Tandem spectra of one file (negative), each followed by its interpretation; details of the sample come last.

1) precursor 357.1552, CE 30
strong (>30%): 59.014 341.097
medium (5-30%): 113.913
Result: Best ion formula, uncertain: C17H25O8-. The spectrum may be mixed. RT = 1729 s.
Assigned peaks: 59.014 C2H3O2-

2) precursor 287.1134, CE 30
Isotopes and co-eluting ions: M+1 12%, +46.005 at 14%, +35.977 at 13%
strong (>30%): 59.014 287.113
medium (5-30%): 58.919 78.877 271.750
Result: Best ion formula, uncertain: C13H19O7-. RT = 1730 s.
Assigned peaks: 287.113 C13H19O7- precursor | 59.014 C2H3O2-

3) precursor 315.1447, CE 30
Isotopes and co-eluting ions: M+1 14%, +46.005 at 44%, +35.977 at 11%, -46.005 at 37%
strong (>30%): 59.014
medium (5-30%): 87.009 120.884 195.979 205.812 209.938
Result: The ion is C15H23O7-. A better scan would help confirm this. RT = 1730 s.
Assigned peaks: 87.009 C3H3O3- | 59.014 C2H3O2-

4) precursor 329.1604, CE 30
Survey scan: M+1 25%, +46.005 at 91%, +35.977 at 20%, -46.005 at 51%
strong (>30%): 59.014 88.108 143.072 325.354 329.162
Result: Best ion formula, uncertain: C16H25O7-. A better scan would help confirm this. RT = 1730 s

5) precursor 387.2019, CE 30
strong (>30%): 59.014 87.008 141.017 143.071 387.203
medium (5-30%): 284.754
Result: Best ion formula, uncertain: C19H31O8-. The spectrum may be mixed. RT = 1730 s.
Assigned peaks: 387.203 C19H31O8- precursor | 143.071 C7H11O3- | 87.008 C3H3O3- | 59.014 C2H3O2-

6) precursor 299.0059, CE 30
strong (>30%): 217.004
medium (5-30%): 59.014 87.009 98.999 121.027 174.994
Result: Unassigned. The spectrum may be mixed. RT = 1730 s

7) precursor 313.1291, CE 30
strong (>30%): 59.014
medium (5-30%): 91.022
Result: Best ion formula, uncertain: C15H21O7-. A better scan would help confirm this. The spectrum may be mixed. RT = 1730 s.
Assigned peaks: 59.014 C2H3O2-

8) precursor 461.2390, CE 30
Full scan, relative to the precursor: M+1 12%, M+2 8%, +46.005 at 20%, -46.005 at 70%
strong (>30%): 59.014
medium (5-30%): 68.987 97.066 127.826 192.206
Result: Best ion formula, uncertain: C22H37O10-. RT = 1730 s.
Assigned peaks: 97.066 C6H9O- | 59.014 C2H3O2-

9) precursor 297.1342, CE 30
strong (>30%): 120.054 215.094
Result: Best ion formula, uncertain: C15H21O6-. A better scan would help confirm this. The spectrum may be mixed. RT = 1730 s

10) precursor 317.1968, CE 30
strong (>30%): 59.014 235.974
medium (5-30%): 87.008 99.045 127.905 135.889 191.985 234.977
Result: Best ion formula, uncertain: C16H29O6-. The spectrum may be mixed. RT = 1730 s.
Assigned peaks: 99.045 C5H7O2- | 87.008 C3H3O3- | 59.014 C2H3O2-

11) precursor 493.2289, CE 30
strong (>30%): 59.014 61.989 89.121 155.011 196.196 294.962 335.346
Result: The ion is C22H37O12-. This ion alone may not settle the call. Much of the strong signal is not assigned to this ion. The spectrum may be mixed. RT = 1730 s

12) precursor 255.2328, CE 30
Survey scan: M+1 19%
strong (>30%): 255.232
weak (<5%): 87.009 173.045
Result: Best ion formula, uncertain: C16H31O2-. A better scan would help confirm this. RT = 1731 s

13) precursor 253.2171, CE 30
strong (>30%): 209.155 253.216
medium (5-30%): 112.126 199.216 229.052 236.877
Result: C16H29O2-; most likely C16H30O2 as [M-H]-. No structure assigned. The spectrum may be mixed. RT = 1731 s.
Assigned peaks: 253.216 C16H29O2- precursor | 209.155 C13H21O2- loss of C3H8

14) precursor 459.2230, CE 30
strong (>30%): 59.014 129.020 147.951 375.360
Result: Best ion formula, uncertain: C22H35O10-. The spectrum may be mixed. RT = 1731 s.
Assigned peaks: 129.020 C5H5O4- | 59.014 C2H3O2-

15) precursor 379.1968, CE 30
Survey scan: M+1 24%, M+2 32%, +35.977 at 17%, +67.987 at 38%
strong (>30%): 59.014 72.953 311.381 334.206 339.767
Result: Best ion formula, uncertain: C17H31O9-. A better scan would help confirm this. Much of the strong signal is not assigned to this ion. RT = 1731 s

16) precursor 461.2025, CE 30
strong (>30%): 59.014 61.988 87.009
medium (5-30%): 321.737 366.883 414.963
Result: The ion is C21H33O11-. A better scan would help confirm this. The spectrum may be mixed. RT = 1731 s.
Assigned peaks: 87.009 C3H3O3- | 59.014 C2H3O2-

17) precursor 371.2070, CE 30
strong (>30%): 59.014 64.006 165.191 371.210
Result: Best ion formula, uncertain: C19H31O7-. The spectrum may be mixed. RT = 1731 s.
Assigned peaks: 371.210 C19H31O7- precursor | 59.014 C2H3O2-

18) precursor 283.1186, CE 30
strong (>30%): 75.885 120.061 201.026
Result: The ion is C14H19O6-. A better scan would help confirm this. The spectrum may be mixed. RT = 1732 s

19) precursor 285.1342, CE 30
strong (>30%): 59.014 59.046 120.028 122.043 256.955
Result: The ion is C14H21O6-. A better scan would help confirm this. The spectrum may be mixed. RT = 1732 s

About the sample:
Sample origin: Caenorhabditis elegans
Instrument: Thermo Orbitrap ID-X Tribrid
Study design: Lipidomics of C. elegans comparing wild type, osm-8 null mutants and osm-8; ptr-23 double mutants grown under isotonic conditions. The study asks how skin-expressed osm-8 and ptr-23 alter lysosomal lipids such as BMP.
Sample: method: negative mode lipidomics, C18; genotype: wild type; medium: NGM plates with OP50, 51 mM NaCl; material: whole worms (day 1 adults); time: day 1 adult
Dataset: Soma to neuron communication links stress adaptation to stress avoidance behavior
